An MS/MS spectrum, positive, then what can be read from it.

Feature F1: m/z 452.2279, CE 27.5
    79.0550,17 (C6H7+)
    91.0547,9 (C7H7+)
    97.0654,12 (C6H9O+)
    107.0495,31 (C7H7O+)
    129.0703,20 (C10H9+)
    131.0856,25 (C10H11+)
    159.0804,35 (C11H11O+)
    161.0963,10 (C11H13O+)
    167.0705,100 (C9H11O3+)
    181.0857,16 (C10H13O3+)
    187.0755,60 (C12H11O2+)
    189.0921,15 (C12H13O2+)
    204.0782,36 (C12H12O3+•)
    219.1013,62 (C13H15O3+)
    221.1177,11 (C13H17O3+)
    231.1018,29 (C14H15O3+)
    249.1125,10 (C14H17O4+)
    385.1634,23
-> Ion C23H34NO8+, likely [M+NH4]+ of C23H30O8; structure open. Estimated probability 0.83.

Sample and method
Species named by the depositors: Liriodendron chinense
Acquired on: Q Exactive
Title: Reference metabolome of Liriodendron chinense, several tissues, redundant spectra removed
